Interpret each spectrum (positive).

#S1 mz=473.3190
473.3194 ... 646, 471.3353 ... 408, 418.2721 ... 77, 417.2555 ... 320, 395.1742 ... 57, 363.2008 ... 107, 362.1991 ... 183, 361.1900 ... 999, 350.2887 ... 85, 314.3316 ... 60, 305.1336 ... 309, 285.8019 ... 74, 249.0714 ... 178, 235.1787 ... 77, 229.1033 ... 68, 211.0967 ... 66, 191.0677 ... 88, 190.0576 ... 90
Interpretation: Composition C29H46O3P+; not identified further. A better scan would help confirm this. It comes off at 505 s.

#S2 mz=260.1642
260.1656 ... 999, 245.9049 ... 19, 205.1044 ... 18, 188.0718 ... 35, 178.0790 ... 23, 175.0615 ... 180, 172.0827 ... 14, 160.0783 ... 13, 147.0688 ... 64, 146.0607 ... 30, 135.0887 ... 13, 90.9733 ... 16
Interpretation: Composition C16H22NO2+; not identified further. A better scan would help confirm this. It comes off at 520 s.

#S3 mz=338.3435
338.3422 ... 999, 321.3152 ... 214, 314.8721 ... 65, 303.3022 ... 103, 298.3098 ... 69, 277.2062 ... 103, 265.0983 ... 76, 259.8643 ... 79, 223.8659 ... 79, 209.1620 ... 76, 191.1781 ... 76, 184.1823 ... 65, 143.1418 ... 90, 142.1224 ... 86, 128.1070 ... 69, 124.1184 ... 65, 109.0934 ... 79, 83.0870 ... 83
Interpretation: Composition C22H44NO+; not identified further. A better scan would help confirm this. It comes off at 503 s.

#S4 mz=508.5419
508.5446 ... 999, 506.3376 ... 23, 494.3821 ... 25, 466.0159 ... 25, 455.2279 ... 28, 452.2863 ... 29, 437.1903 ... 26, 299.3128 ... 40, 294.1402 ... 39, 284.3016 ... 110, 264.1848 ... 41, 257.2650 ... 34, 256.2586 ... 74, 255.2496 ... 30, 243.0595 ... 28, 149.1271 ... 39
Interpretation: Best ion formula, uncertain: C34H70NO+. A better scan would help confirm this. It comes off at 531 s.

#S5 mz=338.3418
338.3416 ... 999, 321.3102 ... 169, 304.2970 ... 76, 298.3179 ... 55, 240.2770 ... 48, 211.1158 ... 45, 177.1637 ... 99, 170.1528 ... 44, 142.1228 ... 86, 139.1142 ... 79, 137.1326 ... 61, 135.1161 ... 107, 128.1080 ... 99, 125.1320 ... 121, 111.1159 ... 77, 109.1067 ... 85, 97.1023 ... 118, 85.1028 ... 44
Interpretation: Composition C22H44NO+; not identified further. It comes off at 503 s.

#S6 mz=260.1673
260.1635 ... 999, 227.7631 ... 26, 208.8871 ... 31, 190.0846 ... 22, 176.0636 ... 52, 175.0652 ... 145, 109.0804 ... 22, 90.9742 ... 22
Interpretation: Probably not a sample metabolite as such: calcium adduct ion, CaC15H26N+. A better scan would help confirm this. Estimated probability 0.61. It comes off at 506 s.

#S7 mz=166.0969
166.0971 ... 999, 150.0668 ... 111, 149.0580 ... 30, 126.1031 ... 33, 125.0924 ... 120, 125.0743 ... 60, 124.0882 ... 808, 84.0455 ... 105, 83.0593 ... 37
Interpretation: Ion C8H12N3O+, likely [M+H]+ of C8H11N3O; structure open. It comes off at 522 s.

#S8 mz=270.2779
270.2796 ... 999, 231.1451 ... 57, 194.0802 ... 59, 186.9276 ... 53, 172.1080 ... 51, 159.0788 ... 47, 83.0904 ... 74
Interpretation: Composition C17H36NO+; not identified further. A better scan would help confirm this. It comes off at 485 s.

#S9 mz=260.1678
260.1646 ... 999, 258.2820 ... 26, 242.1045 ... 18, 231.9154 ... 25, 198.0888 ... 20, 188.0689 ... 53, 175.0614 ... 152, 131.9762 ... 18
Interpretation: Probably not a sample metabolite as such: calcium adduct ion, CaC15H26N+. A better scan would help confirm this. Estimated probability 0.71. It comes off at 499 s.

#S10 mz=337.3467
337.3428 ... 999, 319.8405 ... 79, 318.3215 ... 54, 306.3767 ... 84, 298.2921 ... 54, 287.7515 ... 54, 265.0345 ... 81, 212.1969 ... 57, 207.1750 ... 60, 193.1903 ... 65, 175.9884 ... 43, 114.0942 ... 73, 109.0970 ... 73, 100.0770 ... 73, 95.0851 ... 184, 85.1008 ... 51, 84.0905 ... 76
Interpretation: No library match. No formula scored well. By mass alone: 95.0851 C7H11+, 85.1008 C6H13+. It comes off at 522 s.

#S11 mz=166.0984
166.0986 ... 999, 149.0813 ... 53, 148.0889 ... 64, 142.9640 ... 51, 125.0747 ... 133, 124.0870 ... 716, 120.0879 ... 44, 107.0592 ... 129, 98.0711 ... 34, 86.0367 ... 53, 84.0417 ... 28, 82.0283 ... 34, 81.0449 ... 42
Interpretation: Ion C8H12N3O+, likely [M+H]+ of C8H11N3O; structure open. A better scan would help confirm this. Estimated probability 0.78. It comes off at 509 s.
Assigned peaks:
81.0449 C4H5N2+
82.0283 C4H4NO+
98.0711 C4H8N3+
124.0870 C6H10N3+
166.0986 C8H12N3O+ precursor
Ranked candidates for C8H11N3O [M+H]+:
N-(2,5-dimethylpyrimidin-4-yl)acetamide, CC(=O)Nc1nc(C)ncc1C (in silico) (0.06)
N-(2,6-dimethylpyrimidin-4-yl)acetamide, CC(=O)Nc1cc(C)nc(C)n1 (in silico) (0.04)
N-(4,6-dimethylpyrimidin-2-yl)acetamide, CC(=O)Nc1nc(C)cc(C)n1 (0.04)
none of these (0.86)

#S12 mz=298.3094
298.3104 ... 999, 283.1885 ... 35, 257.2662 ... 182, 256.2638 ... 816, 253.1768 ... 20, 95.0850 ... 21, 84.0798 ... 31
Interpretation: Ion C19H40NO+, likely [M+H]+ of C19H39NO; structure open. A better scan would help confirm this. Estimated probability 0.73. It comes off at 478 s.
Assigned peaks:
256.2638 C16H34NO+
298.3104 C19H40NO+ precursor
Ranked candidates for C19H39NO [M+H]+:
Hexadecanoic acid propylamide, CCCCCCCCCCCCCCCC(=O)NCCC (0.23)
Palmitoylisopropylamide, CCCCCCCCCCCCCCCC(=O)NC(C)C (0.06)
none of these (0.71)

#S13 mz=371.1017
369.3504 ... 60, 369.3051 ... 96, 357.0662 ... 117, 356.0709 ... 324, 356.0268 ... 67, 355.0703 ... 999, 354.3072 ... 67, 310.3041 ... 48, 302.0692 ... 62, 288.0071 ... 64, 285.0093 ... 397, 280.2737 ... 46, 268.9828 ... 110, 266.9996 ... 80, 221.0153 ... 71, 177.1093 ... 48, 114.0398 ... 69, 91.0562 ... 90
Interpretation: Reads as siloxane background ion. Estimated probability 0.95. It comes off at 490 s.

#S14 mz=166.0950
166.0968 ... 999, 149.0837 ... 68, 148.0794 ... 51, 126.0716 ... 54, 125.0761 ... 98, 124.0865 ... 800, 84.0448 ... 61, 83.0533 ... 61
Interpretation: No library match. No formula scored well. By mass alone: 124.0865 C6H10N3+, 84.0448 C4H6NO+. It comes off at 503 s.

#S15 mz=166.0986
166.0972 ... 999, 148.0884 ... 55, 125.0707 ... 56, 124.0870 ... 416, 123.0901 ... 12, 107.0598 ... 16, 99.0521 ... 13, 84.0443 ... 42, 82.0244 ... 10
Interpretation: Ion C8H12N3O+, likely [M+H]+ of C8H11N3O; structure open. Estimated probability 0.82. It comes off at 529 s.
Assigned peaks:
84.0443 C4H6NO+
124.0870 C6H10N3+
125.0707 C6H9N2O+
166.0972 C8H12N3O+ precursor
Ranked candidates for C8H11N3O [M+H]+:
N-(2,4-diaminophenyl)acetamide, CC(=O)Nc1ccc(N)cc1N (0.06)
CC(=O)Nc1ccc(C)c(N)n1 (in silico) (0.05)
CC(=O)Nc1nc(N)ccc1C (in silico) (0.04)
CC(=O)Nc1cc(C)cc(N)n1 (in silico) (0.04)
none of these (0.81)

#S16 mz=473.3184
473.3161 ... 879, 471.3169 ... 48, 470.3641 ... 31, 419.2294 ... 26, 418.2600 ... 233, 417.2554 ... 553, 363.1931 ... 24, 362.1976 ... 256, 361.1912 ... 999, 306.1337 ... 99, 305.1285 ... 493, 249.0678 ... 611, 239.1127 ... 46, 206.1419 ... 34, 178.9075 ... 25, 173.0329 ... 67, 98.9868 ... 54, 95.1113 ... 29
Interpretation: Ion C29H46O3P+, likely [M+H]+ of C29H45O3P; structure open. A better scan would help confirm this. Estimated probability 0.85. It comes off at 504 s.
Assigned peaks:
249.0678 C13H14O3P+
361.1912 C21H30O3P+
417.2554 C25H38O3P+
473.3161 C29H46O3P+ precursor
Ranked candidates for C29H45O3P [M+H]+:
bis(2,4-ditert-butylphenyl) methyl phosphite, COP(Oc1ccc(C(C)(C)C)cc1C(C)(C)C)Oc1ccc(C(C)(C)C)cc1C(C)(C)C (0.24)
CC(C)(C)c1ccc(OP(C)(=O)Oc2ccc(C(C)(C)C)cc2C(C)(C)C)c(C(C)(C)C)c1 (0.07)
Cc1cc(C(C)(C)C)c(OP(O)Oc2ccc(C(C)(C)C)cc2C(C)(C)C)c(C(C)(C)C)c1 (0.03)
none of these (0.66)

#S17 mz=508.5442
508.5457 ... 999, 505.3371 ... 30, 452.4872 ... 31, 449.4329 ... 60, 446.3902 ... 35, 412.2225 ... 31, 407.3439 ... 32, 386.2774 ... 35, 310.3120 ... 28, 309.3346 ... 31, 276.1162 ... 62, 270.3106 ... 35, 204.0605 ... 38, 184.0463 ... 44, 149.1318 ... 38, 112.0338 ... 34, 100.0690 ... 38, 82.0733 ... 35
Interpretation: Best ion formula, uncertain: C34H70NO+. A better scan would help confirm this. It comes off at 530 s.

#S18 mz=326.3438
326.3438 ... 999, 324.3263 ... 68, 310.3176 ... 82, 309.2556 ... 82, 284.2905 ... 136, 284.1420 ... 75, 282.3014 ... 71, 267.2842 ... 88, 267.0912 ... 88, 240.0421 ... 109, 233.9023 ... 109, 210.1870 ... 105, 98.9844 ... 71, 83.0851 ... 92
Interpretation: Best ion formula, uncertain: C21H44NO+. A better scan would help confirm this. It comes off at 502 s.

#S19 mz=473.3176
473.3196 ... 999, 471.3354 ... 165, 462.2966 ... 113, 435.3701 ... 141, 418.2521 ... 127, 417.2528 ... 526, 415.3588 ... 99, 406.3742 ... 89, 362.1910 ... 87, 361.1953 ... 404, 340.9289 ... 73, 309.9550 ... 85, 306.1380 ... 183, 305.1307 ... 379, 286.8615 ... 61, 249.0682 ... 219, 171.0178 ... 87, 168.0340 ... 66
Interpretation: Composition C29H46O3P+; not identified further. A better scan would help confirm this. It comes off at 502 s.

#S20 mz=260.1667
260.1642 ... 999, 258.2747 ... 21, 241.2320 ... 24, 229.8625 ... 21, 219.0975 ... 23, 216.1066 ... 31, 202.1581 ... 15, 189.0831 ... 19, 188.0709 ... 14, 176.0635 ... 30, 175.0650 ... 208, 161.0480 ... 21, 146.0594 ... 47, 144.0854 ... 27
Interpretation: Probably not a sample metabolite as such: calcium adduct ion, CaC15H26N+. Estimated probability 0.72. It comes off at 524 s.

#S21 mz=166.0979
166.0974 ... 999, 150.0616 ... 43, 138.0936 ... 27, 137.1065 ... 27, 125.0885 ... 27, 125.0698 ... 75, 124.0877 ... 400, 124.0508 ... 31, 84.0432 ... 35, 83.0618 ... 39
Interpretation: Ion C8H12N3O+, likely [M+H]+ of C8H11N3O; structure open. A better scan would help confirm this. Estimated probability 0.81. It comes off at 512 s.
Assigned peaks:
124.0508 C5H6N3O+
124.0877 C6H10N3+
166.0974 C8H12N3O+ precursor

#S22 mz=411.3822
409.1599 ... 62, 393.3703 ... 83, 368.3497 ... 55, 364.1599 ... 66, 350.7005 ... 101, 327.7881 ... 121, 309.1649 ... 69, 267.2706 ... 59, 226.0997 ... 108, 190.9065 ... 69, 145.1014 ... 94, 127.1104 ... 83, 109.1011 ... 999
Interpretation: Best ion formula, uncertain: C26H51O3+. Estimated probability 0.75. It comes off at 503 s.
Assigned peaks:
109.1011 C8H13+
145.1014 C11H13+
Ranked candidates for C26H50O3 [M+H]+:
4-(oxolan-2-yl)butan-2-yl octadecanoate, CCCCCCCCCCCCCCCCCC(=O)OC(C)CCC1CCCO1 (0.10)
6-(oxiran-2-yl)hexyl octadecanoate, CCCCCCCCCCCCCCCCCC(=O)OCCCCCCC1CO1 (0.05)
none of these (0.85)

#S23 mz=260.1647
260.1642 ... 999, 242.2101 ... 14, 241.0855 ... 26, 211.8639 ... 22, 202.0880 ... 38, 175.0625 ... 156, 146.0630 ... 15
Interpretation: [M+H]+ of C16H21NO2; best candidate, uncertain: 2-heptyl-3-hydroxy-4(1H)-Quinolone, CCCCCCCc1nc2ccccc2c(O)c1O. Estimated probability 0.51. It comes off at 485 s.
Assigned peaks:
175.0625 C10H9NO2+•
260.1642 C16H22NO2+ precursor
Ranked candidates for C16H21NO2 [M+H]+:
2-heptyl-3-hydroxy-4(1H)-Quinolone, CCCCCCCc1nc2ccccc2c(O)c1O (0.51)
none of these (0.49)

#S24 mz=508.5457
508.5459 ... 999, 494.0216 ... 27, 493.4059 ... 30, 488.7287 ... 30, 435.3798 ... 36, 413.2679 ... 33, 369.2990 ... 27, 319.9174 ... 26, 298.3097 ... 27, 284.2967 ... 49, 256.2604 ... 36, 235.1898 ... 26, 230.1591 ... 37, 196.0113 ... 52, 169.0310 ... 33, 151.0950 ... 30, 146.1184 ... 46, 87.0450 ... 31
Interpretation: Best ion formula, uncertain: C34H70NO+. A better scan would help confirm this. It comes off at 528 s.

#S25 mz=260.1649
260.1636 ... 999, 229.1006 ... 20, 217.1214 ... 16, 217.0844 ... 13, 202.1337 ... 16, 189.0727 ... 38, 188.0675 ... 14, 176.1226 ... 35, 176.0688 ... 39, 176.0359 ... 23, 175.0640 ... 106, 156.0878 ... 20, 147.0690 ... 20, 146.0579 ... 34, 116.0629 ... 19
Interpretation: Ion C16H22NO2+, likely [M+H]+ of C16H21NO2; structure open. It comes off at 515 s.

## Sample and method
Organism or sample type: Homo sapiens
MS platform: maXis impact HD
Preparation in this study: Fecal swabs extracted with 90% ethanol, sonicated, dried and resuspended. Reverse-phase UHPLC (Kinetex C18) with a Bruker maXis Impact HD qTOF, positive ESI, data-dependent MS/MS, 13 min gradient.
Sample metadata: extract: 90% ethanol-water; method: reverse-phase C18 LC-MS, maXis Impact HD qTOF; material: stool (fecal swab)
Title: American Gut Phase 1 - Metabolomics
Tags: human, stool, fecal, metabolome
Accession: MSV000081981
